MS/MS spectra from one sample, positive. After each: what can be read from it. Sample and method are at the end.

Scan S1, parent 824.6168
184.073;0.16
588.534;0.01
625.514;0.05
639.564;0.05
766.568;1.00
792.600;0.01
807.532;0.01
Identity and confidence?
Tentative composition C47H87NO8P+. RT = 390 s

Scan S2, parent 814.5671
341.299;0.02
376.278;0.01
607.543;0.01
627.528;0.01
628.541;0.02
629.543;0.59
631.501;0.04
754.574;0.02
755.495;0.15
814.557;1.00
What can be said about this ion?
Likely the lipid PC O-38:6 (C46H82NO7P, [M+Na]+). This ion alone may not settle the call. RT = 392 s.
Peak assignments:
755.495 = C43H73NaO7P+ loss of C3H9N

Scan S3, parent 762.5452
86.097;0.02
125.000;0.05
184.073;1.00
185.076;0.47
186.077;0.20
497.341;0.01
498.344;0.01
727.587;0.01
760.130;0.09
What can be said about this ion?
Tentative composition C44H77NO7P+. Likely class: Glycerophospholipids. RT = 399 s.
Peak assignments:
125.000 = C2H6O4P+
184.073 = C5H15NO4P+

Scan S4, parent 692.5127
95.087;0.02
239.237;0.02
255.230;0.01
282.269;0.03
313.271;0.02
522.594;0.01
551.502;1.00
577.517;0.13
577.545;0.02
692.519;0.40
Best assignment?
Tentatively the lipid PE 32:0 (C37H74NO8P, [M+H]+). RT = 406 s.
Peak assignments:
551.502 = C35H67O4+
692.519 = C37H75NO8P+ (precursor)

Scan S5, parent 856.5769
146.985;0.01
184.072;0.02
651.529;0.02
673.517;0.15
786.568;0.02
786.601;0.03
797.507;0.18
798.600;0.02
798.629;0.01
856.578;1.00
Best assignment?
Ion C48H84NNaO8P+, likely [M+Na]+ of C48H84NO8P; structure open. Likely class: Glycerophospholipids. RT = 407 s.
Peak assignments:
797.507 = C45H75NaO8P+ loss of C3H9N
856.578 = C48H84NNaO8P+ (precursor)

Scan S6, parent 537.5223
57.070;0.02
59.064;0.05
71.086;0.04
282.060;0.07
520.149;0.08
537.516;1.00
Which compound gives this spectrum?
Low-mass fragments fit 71.086 C5H11+, 57.070 C4H9+. RT = 449 s

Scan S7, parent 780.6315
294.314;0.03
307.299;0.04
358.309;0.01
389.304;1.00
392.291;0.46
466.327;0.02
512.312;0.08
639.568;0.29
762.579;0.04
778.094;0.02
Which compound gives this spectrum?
Tentatively the lipid HexCer 38:0;O2 (C44H87NO8, [M+Na]+). This ion alone may not settle the call. RT = 458 s

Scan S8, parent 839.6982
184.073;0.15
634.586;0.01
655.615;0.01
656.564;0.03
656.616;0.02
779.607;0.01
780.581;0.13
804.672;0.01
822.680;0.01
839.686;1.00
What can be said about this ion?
Ion C49H96N2O6P+, likely [M+H]+ of C49H95N2O6P; structure open. RT = 470 s.
Peak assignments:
184.073 = C5H15NO4P+
634.586 = C37H81NO4P+

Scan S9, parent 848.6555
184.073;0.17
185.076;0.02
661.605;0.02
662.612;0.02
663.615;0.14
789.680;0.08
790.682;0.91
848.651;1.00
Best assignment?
Composition C48H91NNaO9+; not identified further. This ion alone may not settle the call. RT = 471 s

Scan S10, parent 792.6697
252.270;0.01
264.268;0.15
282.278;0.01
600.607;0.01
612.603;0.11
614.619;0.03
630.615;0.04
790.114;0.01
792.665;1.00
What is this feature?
Tentatively the lipid HexCer 42:2;O2 (C48H91NO8, [M+H-H2O]+). RT = 478 s.
Peak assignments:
252.270 = C17H34N+
264.268 = C18H34N+
282.278 = C18H36NO+
600.607 = C41H78NO+
614.619 = C42H80NO+
630.615 = C42H80NO2+
792.665 = C48H90NO7+ (precursor)

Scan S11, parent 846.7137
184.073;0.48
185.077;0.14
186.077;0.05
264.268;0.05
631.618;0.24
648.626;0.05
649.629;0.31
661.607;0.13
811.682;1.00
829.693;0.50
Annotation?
Losses from the precursor: NH3 to 829.693, H2O + NH3 to 811.682. RT = 498 s

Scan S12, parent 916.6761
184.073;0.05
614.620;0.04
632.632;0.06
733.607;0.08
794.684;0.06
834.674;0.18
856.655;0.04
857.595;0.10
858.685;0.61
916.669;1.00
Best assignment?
Tentative composition C52H96NNaO8P+. This scan alone may not settle the call. RT = 505 s

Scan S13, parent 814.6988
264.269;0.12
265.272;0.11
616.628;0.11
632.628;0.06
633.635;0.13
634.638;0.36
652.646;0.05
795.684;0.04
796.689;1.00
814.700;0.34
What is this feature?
Composition C48H94NO8+; not identified further. The selected precursor is its M+2 isotope peak. RT = 506 s

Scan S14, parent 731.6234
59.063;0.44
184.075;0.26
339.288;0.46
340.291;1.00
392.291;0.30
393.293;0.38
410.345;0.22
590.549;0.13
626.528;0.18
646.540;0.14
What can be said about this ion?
Tentative composition C45H83N2O5+. This ion alone may not settle the call. RT = 511 s

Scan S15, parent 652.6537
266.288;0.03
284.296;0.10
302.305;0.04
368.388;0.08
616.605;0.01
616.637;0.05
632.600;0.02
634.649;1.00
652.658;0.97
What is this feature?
Likely the lipid Cer 42:0;O2 (C42H85NO3, [M+H]+). RT = 515 s.
Peak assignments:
284.296 = C18H38NO+
302.305 = C18H40NO2+
368.388 = C24H50NO+
616.637 = C42H82NO+ loss of 2 H2O
634.649 = C42H84NO2+ loss of H2O
652.658 = C42H86NO3+ (precursor)

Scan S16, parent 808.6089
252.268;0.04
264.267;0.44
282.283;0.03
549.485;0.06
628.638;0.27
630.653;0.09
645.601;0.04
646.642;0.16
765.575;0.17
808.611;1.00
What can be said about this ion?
Tentatively the lipid PE O-40:2 (C45H88NO7P, [M+Na]+). This ion alone may not settle the call. RT = 518 s.
Peak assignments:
252.268 = C17H34N+
765.575 = C43H83NaO7P+ loss of C2H5N
808.611 = C45H88NNaO7P+ (precursor)

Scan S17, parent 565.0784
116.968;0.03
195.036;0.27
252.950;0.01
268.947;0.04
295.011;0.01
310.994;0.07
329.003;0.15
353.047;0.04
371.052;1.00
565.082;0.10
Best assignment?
Candidate ion formulas, none certain: C27H22N2O8PS+ 0.09. RT = 528 s

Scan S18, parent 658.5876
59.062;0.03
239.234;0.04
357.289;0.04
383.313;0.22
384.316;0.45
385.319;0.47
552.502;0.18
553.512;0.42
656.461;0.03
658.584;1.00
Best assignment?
Tentative composition C39H78NO6+. The selected precursor is its M+2 isotope peak. RT = 533 s

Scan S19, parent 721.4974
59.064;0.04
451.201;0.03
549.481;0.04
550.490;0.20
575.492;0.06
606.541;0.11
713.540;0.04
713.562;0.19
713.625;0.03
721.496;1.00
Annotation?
Tentative composition C38H74O10P+. RT = 539 s

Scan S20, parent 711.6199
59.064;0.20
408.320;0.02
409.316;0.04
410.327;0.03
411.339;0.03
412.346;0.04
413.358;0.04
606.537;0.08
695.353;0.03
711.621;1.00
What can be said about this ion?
Composition C42H83N2O6+; not identified further. This ion alone may not settle the call. RT = 544 s

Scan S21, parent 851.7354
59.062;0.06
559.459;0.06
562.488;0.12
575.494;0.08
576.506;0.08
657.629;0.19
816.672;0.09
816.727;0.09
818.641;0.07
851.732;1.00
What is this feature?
No confident match or formula. RT = 545 s

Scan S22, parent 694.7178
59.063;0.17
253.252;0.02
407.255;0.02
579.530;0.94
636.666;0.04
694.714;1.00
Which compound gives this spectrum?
Reads as inorganic or metal-containing ion. RT = 562 s

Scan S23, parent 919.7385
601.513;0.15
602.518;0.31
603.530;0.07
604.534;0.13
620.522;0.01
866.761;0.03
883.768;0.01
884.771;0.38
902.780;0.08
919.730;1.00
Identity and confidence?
Tentative composition C57H100NaO7+. This ion alone may not settle the call. RT = 568 s

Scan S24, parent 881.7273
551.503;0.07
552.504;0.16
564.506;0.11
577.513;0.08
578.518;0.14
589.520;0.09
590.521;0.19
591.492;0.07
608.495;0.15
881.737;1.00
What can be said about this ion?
Tentative composition C55H97N2O6+. This ion alone may not settle the call. RT = 573 s.
Peak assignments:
551.503 = C35H67O4+
552.504 = C37H64N2O+•
577.513 = C32H69N2O6+
578.518 = C39H66N2O+•
589.520 = C38H69O4+
591.492 = C39H63N2O2+
881.737 = C55H97N2O6+ (precursor)

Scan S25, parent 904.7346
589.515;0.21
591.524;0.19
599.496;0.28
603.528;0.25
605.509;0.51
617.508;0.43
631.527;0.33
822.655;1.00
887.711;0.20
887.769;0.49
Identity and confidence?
Composition C58H98NO6+; not identified further. RT = 588 s

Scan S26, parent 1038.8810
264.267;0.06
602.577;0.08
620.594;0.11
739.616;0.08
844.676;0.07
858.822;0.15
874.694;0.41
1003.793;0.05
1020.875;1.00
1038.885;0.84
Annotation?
Ion C62H120NO10+, likely [M+H]+ of C62H119NO10; structure open. This scan alone may not settle the call. RT = 592 s.
Peak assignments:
264.267 = C18H34N+
620.594 = C40H78NO3+
858.822 = C56H108NO4+
1020.875 = C62H118NO9+ loss of H2O
1038.885 = C62H120NO10+ (precursor)

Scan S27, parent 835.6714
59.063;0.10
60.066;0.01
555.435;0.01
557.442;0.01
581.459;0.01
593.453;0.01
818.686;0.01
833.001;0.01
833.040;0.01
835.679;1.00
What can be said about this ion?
Composition C52H92NaO6+; not identified further. This ion alone may not settle the call. RT = 594 s

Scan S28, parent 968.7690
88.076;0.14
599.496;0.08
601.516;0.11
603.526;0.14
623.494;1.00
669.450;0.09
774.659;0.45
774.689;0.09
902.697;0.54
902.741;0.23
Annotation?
Tentative composition C63H102NO6+. RT = 607 s.
Peak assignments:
601.516 = C39H69O4+
603.526 = C38H69NO4+•
623.494 = C40H65NO4+•
669.450 = C44H61O5+
774.689 = C56H88N+
902.697 = C61H92NO4+ loss of C2H10O2
902.741 = C62H96NO3+ loss of CH6O3

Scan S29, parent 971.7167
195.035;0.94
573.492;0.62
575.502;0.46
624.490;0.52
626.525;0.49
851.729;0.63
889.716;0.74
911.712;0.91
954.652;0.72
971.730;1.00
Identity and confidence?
Unassigned. RT = 612 s

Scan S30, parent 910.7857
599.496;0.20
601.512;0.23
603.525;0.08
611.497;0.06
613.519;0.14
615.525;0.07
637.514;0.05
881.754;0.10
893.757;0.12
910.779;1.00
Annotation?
Composition C58H104NO6+; not identified further. Likely class: Glycerolipids. RT = 616 s.
Peak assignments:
603.525 = C38H69NO4+•
613.519 = C40H69O4+
615.525 = C39H69NO4+•
637.514 = C42H69O4+
881.754 = C57H101O6+ loss of CH3N
893.757 = C58H101O6+ loss of NH3
910.779 = C58H104NO6+ (precursor)

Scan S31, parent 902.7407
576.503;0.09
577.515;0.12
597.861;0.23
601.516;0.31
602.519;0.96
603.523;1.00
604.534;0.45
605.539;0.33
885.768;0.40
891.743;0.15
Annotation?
Tentative composition C53H101NNaO8+. This ion alone may not settle the call. RT = 624 s

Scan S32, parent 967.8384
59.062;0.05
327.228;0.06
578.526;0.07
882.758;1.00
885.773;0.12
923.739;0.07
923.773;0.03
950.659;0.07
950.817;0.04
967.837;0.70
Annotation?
Tentative composition C61H111N2O6+. This ion alone may not settle the call. RT = 638 s.
Peak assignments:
327.228 = C17H31N2O4+
882.758 = C56H100NO6+ loss of C5H11N
885.773 = C60H101O4+ loss of CH10N2O2
967.837 = C61H111N2O6+ (precursor)

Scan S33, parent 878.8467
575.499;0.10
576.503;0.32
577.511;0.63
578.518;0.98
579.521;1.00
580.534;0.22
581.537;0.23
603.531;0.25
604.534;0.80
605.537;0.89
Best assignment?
Tentative composition C56H112NO5+. This scan alone may not settle the call. Much of the strong signal is not assigned to this ion. RT = 641 s

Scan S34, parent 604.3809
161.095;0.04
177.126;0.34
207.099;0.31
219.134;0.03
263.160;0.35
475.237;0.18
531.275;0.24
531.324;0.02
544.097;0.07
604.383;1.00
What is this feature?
Tentative composition C34H54NO8+. This scan alone may not settle the call. RT = 658 s

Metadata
Run type: pooled QC
Method: positive ion mode
Project: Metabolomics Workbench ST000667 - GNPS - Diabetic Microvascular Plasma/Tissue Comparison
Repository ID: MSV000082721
